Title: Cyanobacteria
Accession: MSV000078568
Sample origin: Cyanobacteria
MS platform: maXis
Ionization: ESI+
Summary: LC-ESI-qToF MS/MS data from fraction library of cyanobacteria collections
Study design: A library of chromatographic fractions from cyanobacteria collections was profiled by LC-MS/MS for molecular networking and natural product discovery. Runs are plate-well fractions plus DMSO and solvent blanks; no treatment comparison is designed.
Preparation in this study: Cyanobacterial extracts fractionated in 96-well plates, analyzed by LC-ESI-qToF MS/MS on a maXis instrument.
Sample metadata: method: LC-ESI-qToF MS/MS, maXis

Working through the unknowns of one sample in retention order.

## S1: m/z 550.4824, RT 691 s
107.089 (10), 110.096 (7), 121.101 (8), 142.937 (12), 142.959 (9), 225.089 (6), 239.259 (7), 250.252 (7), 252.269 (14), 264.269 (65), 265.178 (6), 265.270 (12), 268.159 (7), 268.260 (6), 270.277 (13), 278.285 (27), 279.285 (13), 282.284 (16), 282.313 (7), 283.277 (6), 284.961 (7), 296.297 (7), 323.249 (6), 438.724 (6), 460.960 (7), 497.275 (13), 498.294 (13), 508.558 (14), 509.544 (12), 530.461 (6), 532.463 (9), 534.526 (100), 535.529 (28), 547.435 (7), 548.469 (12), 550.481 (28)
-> Best ion formula, uncertain: C34H64NO4+. Some main peaks are unassigned, so the spectrum may be mixed.

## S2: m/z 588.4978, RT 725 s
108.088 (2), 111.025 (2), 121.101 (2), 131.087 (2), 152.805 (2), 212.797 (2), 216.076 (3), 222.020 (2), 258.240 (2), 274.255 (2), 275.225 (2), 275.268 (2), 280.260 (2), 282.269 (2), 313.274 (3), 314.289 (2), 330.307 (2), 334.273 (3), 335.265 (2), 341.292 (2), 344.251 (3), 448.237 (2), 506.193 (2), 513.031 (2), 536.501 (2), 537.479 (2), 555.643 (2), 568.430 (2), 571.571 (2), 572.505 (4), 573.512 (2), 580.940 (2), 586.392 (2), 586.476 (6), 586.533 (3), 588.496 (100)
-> Best ion formula, uncertain: C35H67NNaO4+. Another ion of the same compound would help confirm this.

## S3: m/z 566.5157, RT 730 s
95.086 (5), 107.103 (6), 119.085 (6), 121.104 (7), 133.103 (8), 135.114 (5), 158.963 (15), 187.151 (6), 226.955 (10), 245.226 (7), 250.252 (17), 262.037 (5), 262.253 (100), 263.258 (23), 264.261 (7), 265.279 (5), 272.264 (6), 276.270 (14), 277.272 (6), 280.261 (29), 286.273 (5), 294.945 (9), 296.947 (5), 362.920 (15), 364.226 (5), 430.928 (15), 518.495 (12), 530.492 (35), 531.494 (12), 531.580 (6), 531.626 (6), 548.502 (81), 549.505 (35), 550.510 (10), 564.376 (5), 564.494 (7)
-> Probably Cer 35:2;O3, C35H67NO4, as [M+H]+. (p = 0.74).
Peak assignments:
m/z 548.502 C35H66NO3+
m/z 530.492 C35H64NO2+
m/z 518.495 C34H64NO2+
m/z 286.273 C17H36NO2+
m/z 280.261 C18H34NO+
m/z 276.270 C19H34N+
m/z 262.253 C18H32N+
m/z 250.252 C17H32N+
m/z 245.226 C18H29+
m/z 133.103 C10H13+
m/z 119.085 C9H11+
m/z 95.086 C7H11+

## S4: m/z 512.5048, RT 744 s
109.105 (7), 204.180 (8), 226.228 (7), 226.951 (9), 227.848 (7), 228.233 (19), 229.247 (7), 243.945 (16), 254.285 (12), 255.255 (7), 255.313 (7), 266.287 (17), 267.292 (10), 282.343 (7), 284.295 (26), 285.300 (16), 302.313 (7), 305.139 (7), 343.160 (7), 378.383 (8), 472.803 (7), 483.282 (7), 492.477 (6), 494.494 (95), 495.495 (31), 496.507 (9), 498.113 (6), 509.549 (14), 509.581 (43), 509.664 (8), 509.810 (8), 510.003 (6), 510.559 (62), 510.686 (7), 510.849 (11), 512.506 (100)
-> C32H66NO3+; most likely C32H65NO3 as [M+H]+. No structure assigned. Class: Sphingolipids. (p = 0.73).
Peak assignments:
m/z 512.506 C32H66NO3+ precursor
m/z 494.494 C32H64NO2+
m/z 284.295 C18H38NO+
m/z 266.287 C18H36N+
m/z 254.285 C17H36N+
m/z 228.233 C14H30NO+
